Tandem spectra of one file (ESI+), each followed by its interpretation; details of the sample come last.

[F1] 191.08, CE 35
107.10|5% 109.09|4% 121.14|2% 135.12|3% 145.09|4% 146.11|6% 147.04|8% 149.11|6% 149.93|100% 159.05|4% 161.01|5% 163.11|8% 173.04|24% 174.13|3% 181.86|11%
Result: Tentative composition C7H15N2O2S+. This ion alone may not settle the call. tR 472 s.

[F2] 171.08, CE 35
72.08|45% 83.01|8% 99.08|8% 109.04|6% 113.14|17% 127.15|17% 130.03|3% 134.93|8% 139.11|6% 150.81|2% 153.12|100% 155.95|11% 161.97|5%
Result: Tentative composition C7H11N2O3+. This scan alone may not settle the call. tR 640 s.

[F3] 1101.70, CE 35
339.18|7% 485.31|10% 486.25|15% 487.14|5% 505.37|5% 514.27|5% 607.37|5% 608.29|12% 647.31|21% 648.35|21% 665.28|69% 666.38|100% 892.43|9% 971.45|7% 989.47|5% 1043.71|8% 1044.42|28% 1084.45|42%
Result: [M+H]+ of C60H92N8O11; a weak lead is Aureobasidin A, CCC(C)C1NC(=O)C2CCCN2C(=O)C(Cc2ccccc2)N(C)C(=O)C(Cc2ccccc2)NC(=O)C(C(C)C)N(C)C(=O)C(C(C)CC)OC(=O)C(C(C)(C)O)N(C)C(=O)C(CC(C)C)NC(=O)C(C(C)C)N(C)C1=O or something close to it. tR 454 s.
Chance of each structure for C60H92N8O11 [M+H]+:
Aureobasidin A, CCC(C)C1NC(=O)C2CCCN2C(=O)C(Cc2ccccc2)N(C)C(=O)C(Cc2ccccc2)NC(=O)C(C(C)C)N(C)C(=O)C(C(C)CC)OC(=O)C(C(C)(C)O)N(C)C(=O)C(CC(C)C)NC(=O)C(C(C)C)N(C)C1=O: 0.56
not listed: 0.44

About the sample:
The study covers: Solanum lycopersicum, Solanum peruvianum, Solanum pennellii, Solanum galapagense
Mass spectrometer: LTQ-FT (Thermo Fisher Scientific)
This injection: organism: Solanum pimpinellifolium; cultivar: LA1589; tissue: fruit
Data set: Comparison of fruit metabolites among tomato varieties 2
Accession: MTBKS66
